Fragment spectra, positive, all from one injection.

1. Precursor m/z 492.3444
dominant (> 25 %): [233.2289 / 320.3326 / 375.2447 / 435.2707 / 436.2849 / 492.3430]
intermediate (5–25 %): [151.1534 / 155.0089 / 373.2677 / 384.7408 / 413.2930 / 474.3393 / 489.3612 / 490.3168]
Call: Ion formula probably C25H51NO6P+. This scan alone may not settle the call. RT 406 s.

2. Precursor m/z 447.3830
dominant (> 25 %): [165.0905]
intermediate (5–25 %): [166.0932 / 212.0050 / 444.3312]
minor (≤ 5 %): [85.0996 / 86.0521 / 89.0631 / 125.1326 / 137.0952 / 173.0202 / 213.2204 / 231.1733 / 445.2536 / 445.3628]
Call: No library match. Ranked ion formulas (unconfirmed): C29H51O3+, score 0.37. RT 409 s.

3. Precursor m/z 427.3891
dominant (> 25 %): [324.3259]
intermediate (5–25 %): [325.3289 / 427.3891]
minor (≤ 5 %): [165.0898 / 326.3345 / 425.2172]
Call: [M+H]+ of C25H50N2O3; a weak lead is carboxymethyl-dimethyl-[3-(octadecanoylamino)propyl]azanium, CCCCCCCCCCCCCCCCCC(=O)NCCC[N+](C)(C)CC(=O)[O-] or something close to it. Estimated probability 0.69. RT 409 s.
Ranked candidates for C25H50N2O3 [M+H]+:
  carboxymethyl-dimethyl-[3-(octadecanoylamino)propyl]azanium, CCCCCCCCCCCCCCCCCC(=O)NCCC[N+](C)(C)CC(=O)[O-] (0.69)
  CC(C)CCCCCCCCCCCCCCC(=O)NCCC[N+](C)(C)CC(=O)[O-] (0.06)
  other (0.25)

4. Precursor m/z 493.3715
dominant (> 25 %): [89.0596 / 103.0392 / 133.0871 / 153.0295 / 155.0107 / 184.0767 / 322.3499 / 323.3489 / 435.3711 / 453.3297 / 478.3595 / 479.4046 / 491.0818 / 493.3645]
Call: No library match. No formula scored well. Small ions: 103.0392 C4H7O3+, 89.0596 C4H9O2+. Often a marker: 89.0596 (polyethylene glycol unit); isomers are possible. RT 437 s.

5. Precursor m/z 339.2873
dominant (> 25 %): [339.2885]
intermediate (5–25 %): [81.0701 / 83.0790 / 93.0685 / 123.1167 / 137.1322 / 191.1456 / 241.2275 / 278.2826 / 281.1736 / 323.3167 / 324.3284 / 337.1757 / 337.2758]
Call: Ion formula probably C21H39O3+. This scan alone may not settle the call. RT 456 s.

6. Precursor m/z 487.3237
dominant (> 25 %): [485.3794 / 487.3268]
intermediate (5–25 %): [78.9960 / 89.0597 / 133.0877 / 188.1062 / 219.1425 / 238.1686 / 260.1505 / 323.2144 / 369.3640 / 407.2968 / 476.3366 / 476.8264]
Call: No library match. No formula scored well. Small ions: 89.0597 C4H9O2+. Often a marker: 89.0597 (polyethylene glycol unit); isomers are possible. RT 469 s.

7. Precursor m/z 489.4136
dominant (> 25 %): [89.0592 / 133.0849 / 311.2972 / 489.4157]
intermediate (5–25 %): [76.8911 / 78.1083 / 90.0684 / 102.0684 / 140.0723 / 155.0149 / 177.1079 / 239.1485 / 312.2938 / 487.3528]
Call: Ion formula probably C28H57O6+. RT 484 s.

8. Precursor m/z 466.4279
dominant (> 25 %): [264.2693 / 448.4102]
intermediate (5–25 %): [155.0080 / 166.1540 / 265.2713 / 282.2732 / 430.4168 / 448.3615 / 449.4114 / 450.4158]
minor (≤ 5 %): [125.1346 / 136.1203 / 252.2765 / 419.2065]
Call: The ion is C29H56NO3+. This scan alone may not settle the call. RT 502 s.

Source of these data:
Organism: Homo sapiens
MS platform: maXis
Preparation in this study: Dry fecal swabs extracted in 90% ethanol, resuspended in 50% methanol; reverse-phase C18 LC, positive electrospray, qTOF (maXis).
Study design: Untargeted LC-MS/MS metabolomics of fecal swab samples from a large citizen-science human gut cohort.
Clinical group: unhealthy (not otherwise specified)
Extract: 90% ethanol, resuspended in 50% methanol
Material: feces
Dataset: AmericanGut3K dataset
Keywords: Fecal
Accession: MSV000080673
